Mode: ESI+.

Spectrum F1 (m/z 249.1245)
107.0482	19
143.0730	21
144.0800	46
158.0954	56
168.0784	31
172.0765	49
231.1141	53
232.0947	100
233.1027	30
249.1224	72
Ion formula probably C13H17N2O3+. Another ion of the same compound would help confirm this. It comes off at 2.4 min.
Peak formulas, by exact mass: 249.1224 = C13H17N2O3+ precursor | 233.1027 = C13H15NO3+• | 232.0947 = C13H14NO3+ loss of NH3 | 168.0784 = C9H12O3+• | 158.0954 = C11H12N+ loss of C2H5NO3 | 144.0800 = C10H10N+ | 143.0730 = C10H9N+• | 107.0482 = C7H7O+

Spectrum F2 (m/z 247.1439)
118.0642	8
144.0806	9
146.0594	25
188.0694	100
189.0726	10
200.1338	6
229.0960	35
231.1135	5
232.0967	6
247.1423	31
Composition C14H19N2O2+; not identified further. Class: Carboxylic acids and derivatives. This scan alone may not settle the call. It comes off at 2.4 min.
Peak formulas, by exact mass: 247.1423 = C14H19N2O2+ precursor | 188.0694 = C11H10NO2+ loss of C3H9N | 146.0594 = C9H8NO+ | 144.0806 = C10H10N+ | 118.0642 = C8H8N+

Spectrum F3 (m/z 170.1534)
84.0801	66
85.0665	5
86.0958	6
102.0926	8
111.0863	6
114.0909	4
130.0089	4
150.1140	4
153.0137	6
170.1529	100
Ion C10H20NO+, likely [M+H]+ of C10H19NO; structure open. It comes off at 2.4 min.
Peak formulas, by exact mass: 170.1529 = C10H20NO+ precursor | 114.0909 = C6H12NO+ loss of C4H8 | 86.0958 = C5H12N+ loss of C5H8O | 84.0801 = C5H10N+ loss of C5H10O

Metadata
Source: Homo sapiens
Mass spectrometer: maXis
Study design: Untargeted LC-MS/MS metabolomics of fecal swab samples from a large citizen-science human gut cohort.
Material: feces
Clinical group: unhealthy (not otherwise specified)
Extract: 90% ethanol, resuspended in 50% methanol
Title: AmericanGut3K dataset
